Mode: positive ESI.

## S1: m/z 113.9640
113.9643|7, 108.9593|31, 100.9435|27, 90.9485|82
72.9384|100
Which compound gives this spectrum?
Likely inorganic or metal-containing ion. Retention time: 742 s.

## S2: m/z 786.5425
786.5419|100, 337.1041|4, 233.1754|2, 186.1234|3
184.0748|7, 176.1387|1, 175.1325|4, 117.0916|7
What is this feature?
Ion formula probably C44H78NNaO7P+. This ion alone may not settle the call. Retention time: 574 s.
Peak formulas, by exact mass: 117.0916 C6H13O2+ | 175.1325 C9H19O3+ | 233.1754 C12H25O4+ | 786.5419 C44H78NNaO7P+ precursor

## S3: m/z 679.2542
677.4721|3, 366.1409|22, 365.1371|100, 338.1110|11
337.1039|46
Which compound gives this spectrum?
Candidate ion formulas, none certain: C40H39O10+, score 0.10. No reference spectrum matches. Retention time: 567 s.

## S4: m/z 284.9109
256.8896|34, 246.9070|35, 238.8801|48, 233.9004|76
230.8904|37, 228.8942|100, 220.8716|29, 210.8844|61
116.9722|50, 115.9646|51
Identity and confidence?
Likely inorganic or metal-containing ion. Retention time: 636 s.

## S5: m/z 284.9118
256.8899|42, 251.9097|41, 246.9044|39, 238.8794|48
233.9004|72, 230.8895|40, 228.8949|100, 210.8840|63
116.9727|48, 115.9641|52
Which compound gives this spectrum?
Likely inorganic or metal-containing ion. Retention time: 665 s.

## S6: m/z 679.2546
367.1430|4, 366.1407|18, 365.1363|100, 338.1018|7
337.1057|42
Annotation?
Candidate ion formulas, none certain: C40H39O10+, score 0.14. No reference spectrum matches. Retention time: 649 s.

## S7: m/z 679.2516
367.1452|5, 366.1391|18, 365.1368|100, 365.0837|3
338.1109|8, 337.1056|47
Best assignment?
Candidate ion formulas, none certain: C40H39O10+, score 0.14. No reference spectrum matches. Retention time: 598 s.

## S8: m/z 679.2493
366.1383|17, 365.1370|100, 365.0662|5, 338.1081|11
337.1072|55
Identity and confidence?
Candidate ion formulas, none certain: C29H43O18+, score 0.13. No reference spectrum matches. Retention time: 642 s.

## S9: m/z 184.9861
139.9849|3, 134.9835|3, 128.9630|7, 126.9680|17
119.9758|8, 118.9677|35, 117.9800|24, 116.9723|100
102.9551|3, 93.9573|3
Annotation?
Likely inorganic or metal-containing ion. Retention time: 635 s.

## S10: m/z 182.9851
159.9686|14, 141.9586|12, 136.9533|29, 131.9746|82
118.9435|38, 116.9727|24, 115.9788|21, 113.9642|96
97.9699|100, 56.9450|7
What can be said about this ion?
Likely inorganic or metal-containing ion. Retention time: 749 s.

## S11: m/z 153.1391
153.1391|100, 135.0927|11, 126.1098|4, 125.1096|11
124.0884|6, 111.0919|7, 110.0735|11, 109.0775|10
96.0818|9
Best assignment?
Ion formula C9H17N2+; adduct and structure open. This scan alone may not settle the call. Retention time: 725 s.

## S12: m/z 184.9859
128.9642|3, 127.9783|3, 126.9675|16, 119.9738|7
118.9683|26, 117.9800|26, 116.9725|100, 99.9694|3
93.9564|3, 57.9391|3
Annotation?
Likely inorganic or metal-containing ion. Retention time: 697 s.

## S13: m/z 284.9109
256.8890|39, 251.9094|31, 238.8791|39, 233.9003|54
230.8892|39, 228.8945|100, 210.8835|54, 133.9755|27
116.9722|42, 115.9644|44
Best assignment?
Likely inorganic or metal-containing ion. Retention time: 627 s.

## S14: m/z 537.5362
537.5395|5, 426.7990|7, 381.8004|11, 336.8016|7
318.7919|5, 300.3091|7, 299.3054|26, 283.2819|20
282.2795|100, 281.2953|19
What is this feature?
[M+H]+ of C34H68N2O2; a weak lead is N-[2-(hexadecanoylamino)ethyl]hexadecanamide, CCCCCCCCCCCCCCCC(=O)NCCNC(=O)CCCCCCCCCCCCCCC or something close to it. Likely class: Fatty Acyls. Retention time: 678 s.
Candidates for C34H68N2O2 [M+H]+, with the chance of each: N-[2-(hexadecanoylamino)ethyl]hexadecanamide, CCCCCCCCCCCCCCCC(=O)NCCNC(=O)CCCCCCCCCCCCCCC (0.66) | none of these (0.34)
Peak formulas, by exact mass: 281.2953 C18H37N2+ | 282.2795 C18H36NO+ | 299.3054 C18H39N2O+ | 537.5395 C34H69N2O2+ precursor

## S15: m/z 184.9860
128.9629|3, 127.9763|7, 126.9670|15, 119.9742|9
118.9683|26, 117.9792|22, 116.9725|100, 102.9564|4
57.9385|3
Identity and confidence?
Likely inorganic or metal-containing ion. Retention time: 665 s.

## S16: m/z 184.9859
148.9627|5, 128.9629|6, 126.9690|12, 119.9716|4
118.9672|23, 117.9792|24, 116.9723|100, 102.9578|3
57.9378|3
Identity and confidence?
Likely inorganic or metal-containing ion. Retention time: 597 s.

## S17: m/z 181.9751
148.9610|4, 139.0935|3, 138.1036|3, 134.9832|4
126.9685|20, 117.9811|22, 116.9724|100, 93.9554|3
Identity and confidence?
Likely inorganic or metal-containing ion. Retention time: 642 s.

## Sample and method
MS platform: maXis
Sample metadata: method: C18 RP-UPLC maXis Impact positive mode; run type: blank
MassIVE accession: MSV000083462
